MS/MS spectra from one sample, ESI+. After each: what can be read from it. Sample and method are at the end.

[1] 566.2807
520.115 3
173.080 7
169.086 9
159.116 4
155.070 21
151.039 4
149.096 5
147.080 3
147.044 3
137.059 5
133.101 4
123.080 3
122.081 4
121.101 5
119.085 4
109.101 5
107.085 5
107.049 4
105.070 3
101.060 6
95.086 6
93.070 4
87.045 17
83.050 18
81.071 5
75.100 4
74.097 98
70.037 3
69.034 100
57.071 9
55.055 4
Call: The ion is C25H44NO13+. Likely class: Carboxylic acids and derivatives. A better scan would help confirm this. Retention time: 398 s.
Peak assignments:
57.071 = C4H9+
69.034 = C4H5O+
81.071 = C6H9+
83.050 = C5H7O+
87.045 = C4H7O2+
95.086 = C7H11+
101.060 = C5H9O2+
107.085 = C8H11+
109.101 = C8H13+
119.085 = C9H11+
137.059 = C8H9O2+
155.070 = C8H11O3+
169.086 = C9H13O3+
173.080 = C8H13O4+

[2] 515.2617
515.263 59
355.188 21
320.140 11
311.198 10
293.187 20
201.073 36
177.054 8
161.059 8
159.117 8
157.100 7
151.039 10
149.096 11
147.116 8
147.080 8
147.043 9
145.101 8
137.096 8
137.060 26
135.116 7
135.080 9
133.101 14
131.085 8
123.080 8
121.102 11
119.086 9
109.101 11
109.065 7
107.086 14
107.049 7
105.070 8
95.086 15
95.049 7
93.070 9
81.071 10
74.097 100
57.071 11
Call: Low-mass fragments fit 151.039 C8H7O3+, 137.096 C9H13O+, 137.060 C8H9O2+, 135.080 C9H11O+, 123.080 C8H11O+, 119.086 C9H11+, 109.101 C8H13+, 109.065 C7H9O+, 107.086 C8H11+, 107.049 C7H7O+, 105.070 C8H9+, 95.086 C7H11+, 95.049 C6H7O+, 93.070 C7H9+, 74.097 C4H12N+. No formula scored well. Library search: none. Retention time: 397 s.

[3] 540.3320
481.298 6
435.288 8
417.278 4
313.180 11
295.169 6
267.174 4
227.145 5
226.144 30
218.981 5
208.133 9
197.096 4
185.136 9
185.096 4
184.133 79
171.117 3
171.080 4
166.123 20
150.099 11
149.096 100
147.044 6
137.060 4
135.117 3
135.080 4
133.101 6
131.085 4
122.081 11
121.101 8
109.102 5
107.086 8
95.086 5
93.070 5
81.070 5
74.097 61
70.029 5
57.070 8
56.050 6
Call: Tentative formulas, best first: C32H46NO6+ 0.79. Under C32H46NO6+: main product ions: 313.180 C20H25O3+, 295.169 C20H23O2+, 267.174 C19H23O+, 226.144 C12H20NO3+, 208.133 C12H18NO2+, 197.096 C14H13O+, 184.133 C10H18NO2+, 166.123 C10H16NO+, 147.044 C9H7O2+, 122.081 C4H12NO3+, 109.102 C8H13+, 107.086 C8H11+, 95.086 C7H11+, 93.070 C7H9+, 81.070 C6H9+, 74.097 C4H12N+, 70.029 C3H4NO+, 57.070 C4H9+, 56.050 C3H6N+. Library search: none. Retention time: 407 s.

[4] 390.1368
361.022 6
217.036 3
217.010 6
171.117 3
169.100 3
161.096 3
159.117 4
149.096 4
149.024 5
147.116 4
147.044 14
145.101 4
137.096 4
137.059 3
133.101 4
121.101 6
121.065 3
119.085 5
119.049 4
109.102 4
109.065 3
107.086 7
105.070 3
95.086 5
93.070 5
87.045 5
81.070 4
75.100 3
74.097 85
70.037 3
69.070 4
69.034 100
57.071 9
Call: Low-mass fragments fit 107.086 C8H11+, 95.086 C7H11+, 87.045 C4H7O2+, 74.097 C4H12N+, 69.034 C4H5O+. Tentative formulas, best first: C14H25NNaO10+ 0.47; C20H24NO5S+ 0.45. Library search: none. Retention time: 410 s.

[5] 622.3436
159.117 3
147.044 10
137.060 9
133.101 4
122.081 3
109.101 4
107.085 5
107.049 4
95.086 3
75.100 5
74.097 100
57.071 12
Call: Low-mass fragments fit 137.060 C8H9O2+, 74.097 C4H12N+. No formula scored well. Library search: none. Retention time: 399 s.

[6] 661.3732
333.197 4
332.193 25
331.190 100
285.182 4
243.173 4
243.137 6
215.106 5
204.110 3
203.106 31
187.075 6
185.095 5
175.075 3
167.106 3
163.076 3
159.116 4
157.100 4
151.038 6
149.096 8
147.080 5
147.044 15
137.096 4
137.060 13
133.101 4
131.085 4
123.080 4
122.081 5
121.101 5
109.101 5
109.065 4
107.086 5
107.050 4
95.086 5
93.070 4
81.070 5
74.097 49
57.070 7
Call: Ion formula probably C40H53O8+. Retention time: 397 s.
Peak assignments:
57.070 = C4H9+
81.070 = C6H9+
93.070 = C7H9+
95.086 = C7H11+
107.086 = C8H11+
109.065 = C7H9O+
109.101 = C8H13+
137.060 = C8H9O2+
147.044 = C9H7O2+
151.038 = C8H7O3+
185.095 = C13H13O+
187.075 = C12H11O2+
203.106 = C13H15O2+
331.190 = C20H27O4+

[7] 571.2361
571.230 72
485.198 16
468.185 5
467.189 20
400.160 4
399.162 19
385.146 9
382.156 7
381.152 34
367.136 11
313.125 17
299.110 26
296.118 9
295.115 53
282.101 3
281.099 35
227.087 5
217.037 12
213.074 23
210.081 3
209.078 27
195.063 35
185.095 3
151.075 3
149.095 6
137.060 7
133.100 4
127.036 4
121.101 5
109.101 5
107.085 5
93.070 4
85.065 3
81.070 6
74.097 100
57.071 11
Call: Low-mass fragments fit 81.070 C6H9+, 74.097 C4H12N+. No formula scored well. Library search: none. Retention time: 398 s.

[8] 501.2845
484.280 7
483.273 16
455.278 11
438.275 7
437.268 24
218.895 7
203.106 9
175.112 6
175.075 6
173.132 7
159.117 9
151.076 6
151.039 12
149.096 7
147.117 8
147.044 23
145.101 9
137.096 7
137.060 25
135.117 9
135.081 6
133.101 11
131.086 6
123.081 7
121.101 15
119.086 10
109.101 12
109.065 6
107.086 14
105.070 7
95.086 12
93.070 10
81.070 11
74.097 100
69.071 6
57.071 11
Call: The ion is C29H41O7+. Retention time: 401 s.
Peak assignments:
57.071 = C4H9+
69.071 = C5H9+
81.070 = C6H9+
93.070 = C7H9+
95.086 = C7H11+
105.070 = C8H9+
107.086 = C8H11+
109.065 = C7H9O+
109.101 = C8H13+
119.086 = C9H11+
123.081 = C8H11O+
135.081 = C9H11O+
135.117 = C10H15+
137.060 = C8H9O2+
137.096 = C9H13O+
147.044 = C9H7O2+
151.039 = C8H7O3+
151.076 = C9H11O2+
173.132 = C13H17+
175.075 = C11H11O2+
175.112 = C12H15O+
203.106 = C13H15O2+
437.268 = C28H37O4+ loss of CH2O2 + H2O

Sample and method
Source given for the study: environmental samples
Mass spectrometer: Q Exactive HF
Preparation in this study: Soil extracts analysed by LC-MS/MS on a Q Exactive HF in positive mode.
Method: positive mode LC-MS/MS, Q Exactive HF
Setting: forest
Material: forest soil
Project: Tuebingen Forest Soil Meta-Metabolome
Accession: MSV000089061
